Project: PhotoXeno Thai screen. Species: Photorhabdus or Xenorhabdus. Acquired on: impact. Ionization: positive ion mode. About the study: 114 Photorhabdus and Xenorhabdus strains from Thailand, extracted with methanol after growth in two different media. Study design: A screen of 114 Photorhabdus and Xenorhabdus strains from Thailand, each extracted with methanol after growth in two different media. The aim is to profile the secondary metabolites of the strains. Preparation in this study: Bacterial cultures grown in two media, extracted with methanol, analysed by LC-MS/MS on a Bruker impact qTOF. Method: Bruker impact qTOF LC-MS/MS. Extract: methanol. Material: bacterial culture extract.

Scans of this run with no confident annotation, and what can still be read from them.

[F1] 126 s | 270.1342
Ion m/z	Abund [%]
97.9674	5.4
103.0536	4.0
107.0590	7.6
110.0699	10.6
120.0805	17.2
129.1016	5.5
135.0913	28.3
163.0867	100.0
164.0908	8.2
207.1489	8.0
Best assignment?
Candidate ion formulas, none certain: C13H21ClN3O+ (score 0.11, explains 85%). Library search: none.

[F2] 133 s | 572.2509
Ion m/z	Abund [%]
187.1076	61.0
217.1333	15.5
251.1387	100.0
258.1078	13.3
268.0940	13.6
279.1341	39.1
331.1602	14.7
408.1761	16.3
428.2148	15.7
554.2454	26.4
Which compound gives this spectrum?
Precursor loses H2O to 554.2454. Formula: undetermined. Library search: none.

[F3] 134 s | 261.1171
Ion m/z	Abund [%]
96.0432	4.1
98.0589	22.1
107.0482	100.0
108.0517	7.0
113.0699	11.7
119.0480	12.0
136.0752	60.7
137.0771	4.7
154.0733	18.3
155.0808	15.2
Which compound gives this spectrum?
Candidate ion formulas, none certain: C9H17N4O5+ (score 0.09, explains 90%). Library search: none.

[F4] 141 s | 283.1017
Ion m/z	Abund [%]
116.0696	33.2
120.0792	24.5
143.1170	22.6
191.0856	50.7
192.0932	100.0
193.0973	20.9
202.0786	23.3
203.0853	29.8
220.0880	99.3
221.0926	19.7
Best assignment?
The ion is C14H16N2NaO3+. Another ion of the same compound would help confirm this.

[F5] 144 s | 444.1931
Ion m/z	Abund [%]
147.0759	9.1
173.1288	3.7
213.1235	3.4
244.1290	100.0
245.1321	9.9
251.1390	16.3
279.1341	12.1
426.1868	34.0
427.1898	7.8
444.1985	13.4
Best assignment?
Candidate ion formulas, none certain: C23H30N3O4S+ (score 0.24, explains 97%). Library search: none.

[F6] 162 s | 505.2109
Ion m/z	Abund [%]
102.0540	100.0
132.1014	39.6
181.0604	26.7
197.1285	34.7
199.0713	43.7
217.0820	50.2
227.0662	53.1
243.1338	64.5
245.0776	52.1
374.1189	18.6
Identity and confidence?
Best ion formula, uncertain: C20H33N4O11+. (p = 0.67).
Peaks:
- m/z 102.0540 C4H8NO2+
- m/z 132.1014 C6H14NO2+
- m/z 181.0604 C8H9N2O3+
- m/z 197.1285 C10H17N2O2+
- m/z 199.0713 C8H11N2O4+
- m/z 217.0820 C8H13N2O5+

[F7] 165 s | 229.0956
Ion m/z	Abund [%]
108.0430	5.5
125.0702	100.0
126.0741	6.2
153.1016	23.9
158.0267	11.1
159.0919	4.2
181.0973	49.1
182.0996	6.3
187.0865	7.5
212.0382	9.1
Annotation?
Candidate ion formulas, none certain: C13H13N2O2+ (score 0.70, explains 71%). Under C13H13N2O2+: main product ions: 187.0865 C11H11N2O+, 159.0919 C10H11N2+, 125.0702 C6H9N2O+, 108.0430 C6H6NO+. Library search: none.

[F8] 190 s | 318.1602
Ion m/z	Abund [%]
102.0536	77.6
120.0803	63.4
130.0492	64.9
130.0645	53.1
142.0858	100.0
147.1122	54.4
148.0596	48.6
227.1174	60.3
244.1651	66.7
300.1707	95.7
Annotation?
Best ion formula, uncertain: C13H24N3O6+. (p = 0.52).
Peaks:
- m/z 102.0536 C4H8NO2+
- m/z 130.0492 C5H8NO3+
- m/z 130.0645 C9H8N+
- m/z 142.0858 C7H12NO2+
- m/z 147.1122 C6H15N2O2+
- m/z 148.0596 C5H10NO4+
- m/z 244.1651 C11H22N3O3+

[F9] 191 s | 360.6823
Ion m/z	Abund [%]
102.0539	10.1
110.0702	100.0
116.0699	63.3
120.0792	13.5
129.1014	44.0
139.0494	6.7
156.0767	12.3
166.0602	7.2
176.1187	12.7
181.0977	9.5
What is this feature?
Low-mass fragments fit 116.0699 C5H10NO2+, 102.0539 C4H8NO2+. Formula: undetermined. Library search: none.

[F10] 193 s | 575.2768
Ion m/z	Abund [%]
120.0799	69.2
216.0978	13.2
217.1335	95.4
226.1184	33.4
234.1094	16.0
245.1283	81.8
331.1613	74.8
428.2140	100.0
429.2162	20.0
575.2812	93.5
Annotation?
Likely NC(=O)CCC(NC(=O)C1CCCN1C(=O)C1CCCN1C(=O)C(N)Cc1ccccc1)C(=O)NC(CO)C(=O)O or a close isomer (C27H38N6O8, [M+H]+). (p = 0.76).
Peaks:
- m/z 216.0978 C8H14N3O4+
- m/z 217.1335 C13H17N2O+
- m/z 226.1184 C10H16N3O3+
- m/z 575.2812 precursor
Structure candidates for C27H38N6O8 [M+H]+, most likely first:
- 0.76 NC(=O)CCC(NC(=O)C1CCCN1C(=O)C1CCCN1C(=O)C(N)Cc1ccccc1)C(=O)NC(CO)C(=O)O
- 0.24 not listed

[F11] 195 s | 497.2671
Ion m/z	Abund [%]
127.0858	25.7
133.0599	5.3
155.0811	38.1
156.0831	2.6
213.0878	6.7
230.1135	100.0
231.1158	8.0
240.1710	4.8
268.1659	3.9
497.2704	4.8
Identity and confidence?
Tentatively CCC(C)C(NC(=O)C1CCCN1C(=O)CN)C(=O)N1CCCC1C(=O)NC(CC(N)=O)C(=O)O or a related isomer (C22H36N6O7, [M+H]+). (p = 0.52).
Peaks:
- m/z 127.0858 C6H11N2O+
- m/z 133.0599 C4H9N2O3+
- m/z 155.0811 C7H11N2O2+
- m/z 497.2704 precursor
Structure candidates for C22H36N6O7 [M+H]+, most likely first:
- 0.30 CCC(C)C(NC(=O)C1CCCN1C(=O)CN)C(=O)N1CCCC1C(=O)NC(CC(N)=O)C(=O)O
- 0.10 CC(C)CC(NC(=O)C1CCCN1C(=O)CN)C(=O)N1CCCC1C(=O)NC(CC(N)=O)C(=O)O (in silico)
- 0.60 not listed

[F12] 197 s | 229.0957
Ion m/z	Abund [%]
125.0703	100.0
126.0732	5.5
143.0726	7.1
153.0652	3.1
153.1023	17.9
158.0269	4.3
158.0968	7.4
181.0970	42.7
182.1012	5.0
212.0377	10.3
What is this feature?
Candidate ion formulas, none certain: C13H13N2O2+ (score 0.68, explains 75%). Under C13H13N2O2+: fragment formulas: 158.0968 C11H12N+, 125.0703 C6H9N2O+. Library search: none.

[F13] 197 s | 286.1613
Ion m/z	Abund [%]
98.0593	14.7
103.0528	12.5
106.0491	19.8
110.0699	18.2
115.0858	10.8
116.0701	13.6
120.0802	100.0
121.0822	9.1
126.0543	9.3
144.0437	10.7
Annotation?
Best ion formula, uncertain: C14H24NO5+. The call may need more than this one scan. (p = 0.63).
Peaks:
- m/z 98.0593 C5H8NO+
- m/z 103.0528 C8H7+
- m/z 106.0491 C3H8NO3+
- m/z 116.0701 C5H10NO2+
- m/z 126.0543 C6H8NO2+
- m/z 144.0437 C9H6NO+

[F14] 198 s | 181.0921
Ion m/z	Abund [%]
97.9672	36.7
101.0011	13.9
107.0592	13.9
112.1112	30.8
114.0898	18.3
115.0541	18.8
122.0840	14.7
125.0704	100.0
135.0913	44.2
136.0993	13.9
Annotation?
Low-mass fragments fit 112.1112 C7H14N+. Formula: undetermined. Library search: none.

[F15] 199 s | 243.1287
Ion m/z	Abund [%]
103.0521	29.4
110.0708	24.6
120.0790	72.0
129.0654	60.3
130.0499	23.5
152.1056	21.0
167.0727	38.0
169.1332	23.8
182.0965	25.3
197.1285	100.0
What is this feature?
Formula: undetermined. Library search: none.

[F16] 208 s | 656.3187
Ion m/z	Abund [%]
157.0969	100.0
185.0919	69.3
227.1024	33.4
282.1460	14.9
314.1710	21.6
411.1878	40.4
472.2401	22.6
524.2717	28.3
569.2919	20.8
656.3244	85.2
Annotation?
Tentatively CCC(C)C(NC(=O)C(CCC(=O)O)NC(=O)C1CCCN1C(=O)C1CCCN1C(=O)C(N)CO)C(=O)NC(CC(N)=O)C(=O)O or a related isomer (C28H45N7O11, [M+H]+). (p = 0.51).
Peaks:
- m/z 157.0969 C7H13N2O2+
- m/z 185.0919 C8H13N2O3+
- m/z 524.2717 C24H38N5O8+
- m/z 569.2919 C25H41N6O9+
- m/z 656.3244 precursor
Structure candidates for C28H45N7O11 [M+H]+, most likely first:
- 0.20 CCC(C)C(NC(=O)C(CCC(=O)O)NC(=O)C1CCCN1C(=O)C1CCCN1C(=O)C(N)CO)C(=O)NC(CC(N)=O)C(=O)O
- 0.80 not listed

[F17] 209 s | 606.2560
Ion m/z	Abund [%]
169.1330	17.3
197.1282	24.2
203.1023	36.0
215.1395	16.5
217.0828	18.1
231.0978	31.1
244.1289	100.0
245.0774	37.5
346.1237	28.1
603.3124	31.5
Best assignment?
C24H40N5O13+; most likely C24H39N5O13 as [M+H]+. No structure assigned. (p = 0.80).
Peaks:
- m/z 169.1330 C9H17N2O+
- m/z 197.1282 C10H17N2O2+
- m/z 203.1023 C8H15N2O4+
- m/z 346.1237 C13H20N3O8+

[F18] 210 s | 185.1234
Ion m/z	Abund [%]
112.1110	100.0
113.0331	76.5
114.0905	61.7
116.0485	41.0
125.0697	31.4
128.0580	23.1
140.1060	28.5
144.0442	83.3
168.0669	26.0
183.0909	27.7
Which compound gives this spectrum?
Low-mass fragments fit 112.1110 C7H14N+. Formula: undetermined. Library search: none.

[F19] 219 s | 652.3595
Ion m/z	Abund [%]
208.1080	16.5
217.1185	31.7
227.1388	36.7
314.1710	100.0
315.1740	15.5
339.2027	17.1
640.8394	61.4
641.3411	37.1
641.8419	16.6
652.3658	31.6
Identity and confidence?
Best ion formula, uncertain: C30H50N7O9+. (p = 0.55).
Peaks:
- m/z 208.1080 C10H14N3O2+
- m/z 227.1388 C11H19N2O3+
- m/z 652.3658 precursor

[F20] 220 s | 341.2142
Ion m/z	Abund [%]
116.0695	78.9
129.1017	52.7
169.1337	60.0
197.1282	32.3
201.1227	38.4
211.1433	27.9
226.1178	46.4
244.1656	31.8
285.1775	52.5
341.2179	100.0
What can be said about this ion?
C16H29N4O4+; most likely C16H28N4O4 as [M+H]+. No structure assigned. A better scan would help confirm this. (p = 0.85).
Peaks:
- m/z 116.0695 C5H10NO2+
- m/z 129.1017 C6H13N2O+
- m/z 169.1337 C9H17N2O+
- m/z 197.1282 C10H17N2O2+
- m/z 201.1227 C9H17N2O3+
- m/z 211.1433 C11H19N2O2+
- m/z 226.1178 C10H16N3O3+
- m/z 244.1656 C11H22N3O3+
- m/z 285.1775 C14H25N2O4+
- m/z 341.2179 precursor
Structure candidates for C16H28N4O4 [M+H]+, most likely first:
- 0.36 Pro-Lys-Pro, NCCCCC(NC(=O)C1CCCN1)C(=O)N1CCCC1C(=O)O
- 0.04 prolylprolyllysine, NCCCCC(NC(=O)C1CCCN1C(=O)C1CCCN1)C(=O)O
- 0.60 not listed

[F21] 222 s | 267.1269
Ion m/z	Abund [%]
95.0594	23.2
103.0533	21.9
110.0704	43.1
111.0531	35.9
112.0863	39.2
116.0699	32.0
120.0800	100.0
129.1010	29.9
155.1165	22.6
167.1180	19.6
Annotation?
Formula: undetermined. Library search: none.

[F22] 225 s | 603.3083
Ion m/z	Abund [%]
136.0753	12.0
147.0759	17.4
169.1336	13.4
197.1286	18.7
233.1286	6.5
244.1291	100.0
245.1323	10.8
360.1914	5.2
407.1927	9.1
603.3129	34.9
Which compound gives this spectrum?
Likely CC(C)C(N)C(=O)N1CCCC1C(=O)NC(Cc1ccc(O)cc1)C(=O)N1CCCC1C(=O)NC(CCC(N)=O)C(=O)O or a close isomer (C29H42N6O8, [M+H]+). Class: Polypeptides. (p = 0.78).
Peaks:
- m/z 136.0753 C8H10NO+
- m/z 147.0759 C5H11N2O3+
- m/z 169.1336 C9H17N2O+
- m/z 197.1286 C10H17N2O2+
- m/z 603.3129 precursor
Structure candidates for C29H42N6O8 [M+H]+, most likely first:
- 0.78 CC(C)C(N)C(=O)N1CCCC1C(=O)NC(Cc1ccc(O)cc1)C(=O)N1CCCC1C(=O)NC(CCC(N)=O)C(=O)O
- 0.22 not listed

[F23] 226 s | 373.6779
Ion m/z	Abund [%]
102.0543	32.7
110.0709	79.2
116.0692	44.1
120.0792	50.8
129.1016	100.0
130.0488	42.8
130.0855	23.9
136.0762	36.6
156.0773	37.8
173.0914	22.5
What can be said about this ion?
Low-mass fragments fit 116.0692 C5H10NO2+, 102.0543 C4H8NO2+. Formula: undetermined. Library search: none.

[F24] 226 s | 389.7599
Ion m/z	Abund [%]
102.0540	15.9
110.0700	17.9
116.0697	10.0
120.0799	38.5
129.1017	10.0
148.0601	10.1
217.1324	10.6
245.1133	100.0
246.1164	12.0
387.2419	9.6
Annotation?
Low-mass fragments fit 116.0697 C5H10NO2+, 102.0540 C4H8NO2+. Formula: undetermined. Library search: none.

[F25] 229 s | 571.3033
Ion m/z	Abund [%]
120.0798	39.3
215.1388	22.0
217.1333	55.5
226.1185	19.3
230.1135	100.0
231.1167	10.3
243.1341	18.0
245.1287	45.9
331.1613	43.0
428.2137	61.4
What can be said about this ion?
Tentatively CCC(C)C(NC(=O)C(N)CCC(=O)O)C(=O)NC(C(=O)N1CCCC1C(=O)NC(CC(N)=O)C(=O)O)C(C)C or a related isomer (C25H42N6O9, [M+H]+). (p = 0.50).
Peaks:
- m/z 215.1388 C10H19N2O3+
- m/z 217.1333 C13H17N2O+
- m/z 226.1185 C10H16N3O3+
Structure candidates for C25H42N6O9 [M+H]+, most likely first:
- 0.12 CCC(C)C(NC(=O)C(N)CCC(=O)O)C(=O)NC(C(=O)N1CCCC1C(=O)NC(CC(N)=O)C(=O)O)C(C)C
- 0.88 not listed

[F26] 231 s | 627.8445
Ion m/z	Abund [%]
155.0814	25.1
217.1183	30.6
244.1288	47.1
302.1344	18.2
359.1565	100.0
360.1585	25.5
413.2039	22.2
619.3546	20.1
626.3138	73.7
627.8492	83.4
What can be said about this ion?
Formula: undetermined. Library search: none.

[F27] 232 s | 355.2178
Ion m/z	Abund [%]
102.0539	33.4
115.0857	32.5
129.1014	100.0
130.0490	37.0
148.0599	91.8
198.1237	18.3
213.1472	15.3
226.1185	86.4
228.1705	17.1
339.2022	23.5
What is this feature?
Low-mass fragments fit 115.0857 C5H11N2O+, 102.0539 C4H8NO2+. Formula: undetermined. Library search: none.

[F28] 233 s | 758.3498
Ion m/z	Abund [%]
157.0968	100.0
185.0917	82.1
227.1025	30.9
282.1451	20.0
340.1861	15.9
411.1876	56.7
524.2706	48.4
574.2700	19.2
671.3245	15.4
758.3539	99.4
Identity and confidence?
Best ion formula, uncertain: C32H52N7O14+. (p = 0.68).
Peaks:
- m/z 157.0968 C7H13N2O2+
- m/z 185.0917 C8H13N2O3+
- m/z 671.3245 C29H47N6O12+
- m/z 758.3539 precursor

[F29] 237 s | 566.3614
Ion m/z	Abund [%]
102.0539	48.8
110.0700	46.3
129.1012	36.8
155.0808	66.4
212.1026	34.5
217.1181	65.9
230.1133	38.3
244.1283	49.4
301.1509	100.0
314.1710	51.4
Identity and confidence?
Low-mass fragments fit 102.0539 C4H8NO2+. Formula: undetermined. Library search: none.

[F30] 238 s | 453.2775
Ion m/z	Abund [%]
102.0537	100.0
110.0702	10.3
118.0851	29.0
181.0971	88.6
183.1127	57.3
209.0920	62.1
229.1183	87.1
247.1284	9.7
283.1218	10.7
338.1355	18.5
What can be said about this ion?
Low-mass fragments fit 118.0851 C5H12NO2+, 102.0537 C4H8NO2+. Formula: undetermined. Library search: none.

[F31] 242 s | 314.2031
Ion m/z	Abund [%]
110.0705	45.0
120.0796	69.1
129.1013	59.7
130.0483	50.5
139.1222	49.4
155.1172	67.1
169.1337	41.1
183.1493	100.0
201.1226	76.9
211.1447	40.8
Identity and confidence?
C15H28N3O4+; most likely C15H27N3O4 as [M+H]+. No structure assigned. (p = 0.81).
Peaks:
- m/z 110.0705 C5H8N3+
- m/z 129.1013 C6H13N2O+
- m/z 130.0483 C5H8NO3+
- m/z 139.1222 C8H15N2+
- m/z 155.1172 C8H15N2O+
- m/z 169.1337 C9H17N2O+
- m/z 183.1493 C10H19N2O+
- m/z 201.1226 C9H17N2O3+
- m/z 211.1447 C11H19N2O2+

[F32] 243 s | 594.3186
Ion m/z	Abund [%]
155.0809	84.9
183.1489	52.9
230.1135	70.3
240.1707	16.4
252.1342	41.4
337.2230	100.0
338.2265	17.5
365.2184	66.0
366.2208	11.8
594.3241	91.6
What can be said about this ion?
Tentatively CCC(C)C(NC(=O)C1CCCN1C(=O)CNC(=O)C1CCCN1)C(=O)N1CCCC1C(=O)NC(CC(N)=O)C(=O)O or a related isomer (C27H43N7O8, [M+H]+). (p = 0.68).
Peaks:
- m/z 155.0809 C7H11N2O2+
- m/z 183.1489 C10H19N2O+
- m/z 594.3241 precursor
Structure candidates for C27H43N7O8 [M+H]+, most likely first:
- 0.68 CCC(C)C(NC(=O)C1CCCN1C(=O)CNC(=O)C1CCCN1)C(=O)N1CCCC1C(=O)NC(CC(N)=O)C(=O)O
- 0.04 CC(C)CC(NC(=O)C1CCCN1C(=O)CNC(=O)C1CCCN1)C(=O)N1CCCC1C(=O)NC(CC(N)=O)C(=O)O (in silico)
- 0.28 not listed

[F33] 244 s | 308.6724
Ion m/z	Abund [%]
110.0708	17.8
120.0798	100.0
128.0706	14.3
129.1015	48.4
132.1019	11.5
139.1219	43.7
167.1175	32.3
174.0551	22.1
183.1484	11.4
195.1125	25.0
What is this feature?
Formula: undetermined. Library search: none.

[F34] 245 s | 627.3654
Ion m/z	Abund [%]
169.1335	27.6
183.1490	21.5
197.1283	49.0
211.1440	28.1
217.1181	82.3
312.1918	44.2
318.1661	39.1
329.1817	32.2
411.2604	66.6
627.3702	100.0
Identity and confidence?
Tentatively CCC(C)C(NC(=O)C1CCCN1C(=O)C(N)C(C)C)C(=O)NC(C(=O)N1CCCC1C(=O)NC(C(=O)O)C(C)O)C(C)O or a related isomer (C29H50N6O9, [M+H]+). (p = 0.52).
Peaks:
- m/z 169.1335 C9H17N2O+
- m/z 183.1490 C10H19N2O+
- m/z 197.1283 C10H17N2O2+
- m/z 211.1440 C11H19N2O2+
- m/z 627.3702 precursor
Structure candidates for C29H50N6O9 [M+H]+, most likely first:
- 0.26 CCC(C)C(NC(=O)C1CCCN1C(=O)C(N)C(C)C)C(=O)NC(C(=O)N1CCCC1C(=O)NC(C(=O)O)C(C)O)C(C)O
- 0.06 CC(C)CC(NC(=O)C1CCCN1C(=O)C(N)C(C)C)C(=O)NC(C(=O)N1CCCC1C(=O)NC(C(=O)O)C(C)O)C(C)O (in silico)
- 0.68 not listed
